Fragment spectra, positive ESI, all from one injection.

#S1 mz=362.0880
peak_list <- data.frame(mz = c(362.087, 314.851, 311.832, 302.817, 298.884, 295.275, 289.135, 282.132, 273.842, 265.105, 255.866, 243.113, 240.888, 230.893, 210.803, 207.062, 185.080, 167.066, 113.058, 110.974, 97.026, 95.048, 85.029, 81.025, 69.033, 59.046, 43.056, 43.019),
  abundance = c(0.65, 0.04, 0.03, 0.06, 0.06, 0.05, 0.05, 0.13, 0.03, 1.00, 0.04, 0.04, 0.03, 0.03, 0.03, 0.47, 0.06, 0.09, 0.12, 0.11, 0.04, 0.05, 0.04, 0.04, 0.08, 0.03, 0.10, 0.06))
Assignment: Likely topiramate, CC1(C)OC2COC3(COS(N)(=O)=O)OC(C)(C)OC3C2O1 or a close isomer (C12H21NO8S, [M+Na]+). Likely class: Dioxolopyrans.
Chance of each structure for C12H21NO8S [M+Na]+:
  topiramate, CC1(C)OC2COC3(COS(N)(=O)=O)OC(C)(C)OC3C2O1 (88%)
  other (12%)
Annotated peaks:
  69.033: C4H5O+
  85.029: C4H5O2+
  95.048: C4H8NaO+
  110.974: CH3O4S+
  113.058: C4H10NaO2+
  185.080: C9H13O4+
  207.062: C9H12NaO4+
  265.105: C12H18NaO5+ loss of H3NO3S
  362.087: precursor

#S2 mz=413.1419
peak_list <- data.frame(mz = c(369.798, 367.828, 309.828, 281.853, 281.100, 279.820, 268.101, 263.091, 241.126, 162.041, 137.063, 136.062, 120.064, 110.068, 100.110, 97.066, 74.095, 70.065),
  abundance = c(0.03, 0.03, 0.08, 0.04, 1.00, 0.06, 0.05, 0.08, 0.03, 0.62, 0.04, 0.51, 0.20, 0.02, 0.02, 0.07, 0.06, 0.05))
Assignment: [M+H]+ of C15H20N6O8, probably N6-Threonylcarbamoyladenosine, CC(O)C(NC(=O)Nc1ncnc2c1ncn2C1OC(CO)C(O)C1O)C(=O)O. Likely class: Purine nucleosides.
Chance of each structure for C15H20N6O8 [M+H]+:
  N6-Threonylcarbamoyladenosine, CC(O)C(NC(=O)Nc1ncnc2c1ncn2C1OC(CO)C(O)C1O)C(=O)O (73%)
  other (27%)
Annotated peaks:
  70.065: C4H8N+
  97.066: C6H9O+
  136.062: C5H6N5+ protonated adenine
  162.041: C6H4N5O+
  281.100: C10H13N6O4+ from *n1cnc2c(NC(=O)NC(C(=O)O)C(C)O)ncnc21

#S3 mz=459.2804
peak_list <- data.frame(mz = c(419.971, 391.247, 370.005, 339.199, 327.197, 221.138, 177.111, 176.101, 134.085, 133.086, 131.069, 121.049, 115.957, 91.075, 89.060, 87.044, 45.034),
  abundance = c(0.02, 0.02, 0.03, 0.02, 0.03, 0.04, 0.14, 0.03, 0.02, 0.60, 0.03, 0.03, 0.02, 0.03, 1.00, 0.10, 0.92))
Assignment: [M+H]+ of C20H42O11, probably decaethylene glycol, OCCOCCOCCOCCOCCOCCOCCOCCOCCOCCO. Likely class: Organooxygen compounds.
Chance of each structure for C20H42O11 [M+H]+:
  decaethylene glycol, OCCOCCOCCOCCOCCOCCOCCOCCOCCOCCO (80%)
  other (20%)
Annotated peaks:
  45.034: C2H5O+
  87.044: C4H7O2+
  89.060: C4H9O2+ from *CCOCCO
  133.086: C6H13O3+ from *CCOCCOCCO
  177.111: C8H17O4+ from *CCOCCOCCOCCO
  221.138: C10H21O5+ from *CCOCCOCCOCCOCCO

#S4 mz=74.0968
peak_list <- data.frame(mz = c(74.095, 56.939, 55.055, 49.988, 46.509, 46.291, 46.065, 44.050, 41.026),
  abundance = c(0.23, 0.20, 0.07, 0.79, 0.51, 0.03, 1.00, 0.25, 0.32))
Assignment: Composition C4H12N+; not identified further. May be an in-source fragment.

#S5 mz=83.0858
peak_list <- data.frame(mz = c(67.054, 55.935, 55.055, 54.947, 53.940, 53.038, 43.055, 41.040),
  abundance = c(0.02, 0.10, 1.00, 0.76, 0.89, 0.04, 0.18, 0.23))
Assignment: Composition C6H11+; not identified further.

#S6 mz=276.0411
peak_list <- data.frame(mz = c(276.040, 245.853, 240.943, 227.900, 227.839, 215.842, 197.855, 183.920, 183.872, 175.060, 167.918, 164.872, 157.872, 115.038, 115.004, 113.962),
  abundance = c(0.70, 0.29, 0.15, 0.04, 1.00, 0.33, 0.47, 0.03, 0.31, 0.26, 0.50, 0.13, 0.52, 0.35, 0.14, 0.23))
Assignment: Composition C10H11N3NaO3S+; not identified further. This ion alone may not settle the call. Much of the strong signal is not assigned to this ion.

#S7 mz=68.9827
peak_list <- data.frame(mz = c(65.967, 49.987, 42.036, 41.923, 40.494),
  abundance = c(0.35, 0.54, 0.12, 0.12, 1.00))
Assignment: Likely inorganic or metal-containing ion.

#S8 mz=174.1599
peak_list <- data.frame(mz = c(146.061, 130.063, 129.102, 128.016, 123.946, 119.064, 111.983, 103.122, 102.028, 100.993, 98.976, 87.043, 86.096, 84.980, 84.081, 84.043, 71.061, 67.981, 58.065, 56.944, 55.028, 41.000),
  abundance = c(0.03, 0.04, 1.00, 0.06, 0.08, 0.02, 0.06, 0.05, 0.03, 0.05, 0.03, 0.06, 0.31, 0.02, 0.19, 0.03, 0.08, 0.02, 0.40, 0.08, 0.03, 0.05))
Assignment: Best ion formula, uncertain: C8H20N3O+.
Annotated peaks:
  58.065: C3H8N+
  71.061: C3H7N2+
  84.081: C5H10N+ loss of C3H10N2O
  86.096: C5H12N+ loss of C3H8N2O
  129.102: C6H13N2O+ loss of C2H7N

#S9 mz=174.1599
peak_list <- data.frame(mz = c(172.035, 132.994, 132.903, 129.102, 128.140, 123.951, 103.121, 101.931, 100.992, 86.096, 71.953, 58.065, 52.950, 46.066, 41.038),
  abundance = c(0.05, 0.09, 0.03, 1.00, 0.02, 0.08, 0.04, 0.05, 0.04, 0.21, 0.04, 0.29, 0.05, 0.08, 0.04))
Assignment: Best ion formula, uncertain: C8H20N3O+. This spectrum alone may not be enough to confirm it.
Chance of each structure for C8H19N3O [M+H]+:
  1-[3-(dimethylamino)propyl]-3-ethylurea, CCNC(=O)NCCCN(C)C (14%)
  other (86%)
Annotated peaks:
  46.066: C2H8N+
  58.065: C3H8N+
  86.096: C5H12N+ loss of C3H8N2O
  129.102: C6H13N2O+ loss of C2H7N

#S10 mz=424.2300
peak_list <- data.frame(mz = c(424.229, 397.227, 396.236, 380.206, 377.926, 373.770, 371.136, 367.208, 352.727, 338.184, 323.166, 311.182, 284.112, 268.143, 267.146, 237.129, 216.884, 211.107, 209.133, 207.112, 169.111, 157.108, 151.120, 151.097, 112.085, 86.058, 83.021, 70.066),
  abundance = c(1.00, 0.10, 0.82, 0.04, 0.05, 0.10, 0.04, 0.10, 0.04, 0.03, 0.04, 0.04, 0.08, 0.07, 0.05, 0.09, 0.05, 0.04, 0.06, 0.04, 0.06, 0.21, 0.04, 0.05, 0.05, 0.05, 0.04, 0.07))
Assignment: Fragments with one fitting formula: 157.108 C6H13N4O+, 151.097 C6H15O4+.

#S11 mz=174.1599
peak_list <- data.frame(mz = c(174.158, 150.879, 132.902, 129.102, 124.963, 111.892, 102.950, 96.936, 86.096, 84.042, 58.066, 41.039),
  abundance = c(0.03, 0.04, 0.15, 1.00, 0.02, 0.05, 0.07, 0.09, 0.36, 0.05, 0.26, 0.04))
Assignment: Best ion formula, uncertain: C8H20N3O+. This spectrum alone may not be enough to confirm it.
Chance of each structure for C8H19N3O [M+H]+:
  1-[3-(dimethylamino)propyl]-3-ethylurea, CCNC(=O)NCCCN(C)C (14%)
  other (86%)
Annotated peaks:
  41.039: C3H5+
  58.066: C3H8N+
  86.096: C5H12N+ loss of C3H8N2O
  129.102: C6H13N2O+ loss of C2H7N
  174.158: precursor

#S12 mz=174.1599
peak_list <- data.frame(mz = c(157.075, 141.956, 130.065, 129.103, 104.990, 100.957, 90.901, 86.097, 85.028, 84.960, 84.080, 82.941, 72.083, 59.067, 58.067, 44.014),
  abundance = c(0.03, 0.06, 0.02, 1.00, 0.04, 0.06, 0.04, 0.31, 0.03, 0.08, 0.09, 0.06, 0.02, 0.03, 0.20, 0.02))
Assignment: Best ion formula, uncertain: C8H20N3O+. This spectrum alone may not be enough to confirm it.
Chance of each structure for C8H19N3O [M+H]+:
  1-[3-(dimethylamino)propyl]-3-ethylurea, CCNC(=O)NCCCN(C)C (14%)
  other (86%)
Annotated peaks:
  84.080: C5H10N+ loss of C3H10N2O
  86.097: C5H12N+ loss of C3H8N2O
  129.103: C6H13N2O+ loss of C2H7N

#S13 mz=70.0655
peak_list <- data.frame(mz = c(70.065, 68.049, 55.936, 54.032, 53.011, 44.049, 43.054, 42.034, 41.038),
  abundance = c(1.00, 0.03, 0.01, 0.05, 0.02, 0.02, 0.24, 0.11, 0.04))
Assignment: Likely formula C4H7N ([M+H]+, ion C4H8N+).
Annotated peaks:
  41.038: C3H5+ loss of CH3N
  42.034: C2H4N+ loss of C2H4
  43.054: C3H7+ loss of HCN
  44.049: C2H6N+ loss of C2H2
  70.065: precursor

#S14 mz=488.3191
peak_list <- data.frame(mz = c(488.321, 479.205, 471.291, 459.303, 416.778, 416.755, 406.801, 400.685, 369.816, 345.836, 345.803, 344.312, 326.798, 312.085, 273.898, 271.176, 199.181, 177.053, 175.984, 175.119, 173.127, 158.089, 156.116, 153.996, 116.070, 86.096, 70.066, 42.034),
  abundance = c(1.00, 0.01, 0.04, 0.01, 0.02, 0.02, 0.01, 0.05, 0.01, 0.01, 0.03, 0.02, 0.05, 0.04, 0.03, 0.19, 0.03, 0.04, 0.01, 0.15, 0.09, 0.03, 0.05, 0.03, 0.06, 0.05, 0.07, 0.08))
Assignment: Likely formula C21H41N7O6 ([M+H]+, ion C21H42N7O6+). Likely class: Polypeptides.
Annotated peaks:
  42.034: C2H4N+
  70.066: C4H8N+
  86.096: C5H12N+
  175.119: C6H15N4O2+
  177.053: C6H5N6O+
  199.181: C11H23N2O+
  271.176: C12H23N4O3+
  344.312: C16H38N7O+
  471.291: C21H39N6O6+ loss of NH3
  488.321: precursor

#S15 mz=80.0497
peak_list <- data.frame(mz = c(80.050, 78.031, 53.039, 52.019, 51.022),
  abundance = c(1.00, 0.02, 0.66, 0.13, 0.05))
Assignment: [M+H]+ of C5H5N; a weak lead is Pyridine, c1ccncc1 or something close to it.
Chance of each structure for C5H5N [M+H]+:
  Pyridine, c1ccncc1 (37%)
  2-ethenylazete, C=CC1=CC=N1 (9%)
  azafulvene, C=C1C=CC=N1 (5%)
  other (49%)
Annotated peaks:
  51.022: C4H3+ loss of CH3N
  52.019: C3H2N+ loss of C2H4
  53.039: C4H5+ loss of HCN

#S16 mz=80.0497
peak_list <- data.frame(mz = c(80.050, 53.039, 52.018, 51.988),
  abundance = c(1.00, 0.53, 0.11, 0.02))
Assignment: Tentatively Pyridine, c1ccncc1 (C5H5N, [M+H]+).
Chance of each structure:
  Pyridine, c1ccncc1 as [M+H]+ (59%)
  1H-pyrrol-2-ylmethanol, OCc1ccc[nH]1 as [M+H-H2O]+ (4%)
  3,4-dihydropyridin-4-ol, OC1C=CN=CC1 as [M+H-H2O]+ (4%)
  other (33%)
Annotated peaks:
  52.018: C3H2N+ loss of C2H4
  53.039: C4H5+ loss of HCN
  80.050: precursor

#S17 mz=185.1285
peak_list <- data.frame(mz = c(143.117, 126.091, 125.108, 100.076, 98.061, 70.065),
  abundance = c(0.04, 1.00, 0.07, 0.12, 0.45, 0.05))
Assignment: [M+H]+ of C9H16N2O2, probably N-[3-(2-oxopyrrolidin-1-yl)propyl]acetamide, CC(=O)NCCCN1CCCC1=O. Likely class: Pyrrolidines.
Chance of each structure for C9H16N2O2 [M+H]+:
  N-[3-(2-oxopyrrolidin-1-yl)propyl]acetamide, CC(=O)NCCCN1CCCC1=O (78%)
  other (22%)
Annotated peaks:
  70.065: C4H8N+ pyrrolinium (proline/pyrrolidine immonium)
  98.061: C5H8NO+ loss of C4H9NO
  100.076: C5H10NO+ loss of C4H7NO
  125.108: C7H13N2+ loss of C2H4O2
  126.091: C7H12NO+ from *CCCN1CCCC1=O

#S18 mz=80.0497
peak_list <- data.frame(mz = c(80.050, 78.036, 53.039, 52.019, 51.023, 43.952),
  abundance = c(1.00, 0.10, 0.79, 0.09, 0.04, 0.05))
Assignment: Best ion formula, uncertain: C5H6N+. This spectrum alone may not be enough to confirm it.
Chance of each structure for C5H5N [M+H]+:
  Pyridine, c1ccncc1 (27%)
  2-ethenylazete, C=CC1=CC=N1 (6%)
  azafulvene, C=C1C=CC=N1 (3%)
  other (64%)
Annotated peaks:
  51.023: C4H3+ loss of CH3N
  52.019: C3H2N+ loss of C2H4
  53.039: C4H5+ loss of HCN
  80.050: precursor

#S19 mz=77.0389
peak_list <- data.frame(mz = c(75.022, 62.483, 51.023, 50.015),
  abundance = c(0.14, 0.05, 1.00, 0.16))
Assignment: Best ion formula, uncertain: C6H5+.
Annotated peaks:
  50.015: C4H2+•
  51.023: C4H3+ loss of C2H2

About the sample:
Source: Homo sapiens
Instrument: 6545 Q-TOF LC/MS
Dose: 05 uL injection
Title: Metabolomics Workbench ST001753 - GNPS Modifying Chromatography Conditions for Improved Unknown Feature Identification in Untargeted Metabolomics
Keywords: GNPS
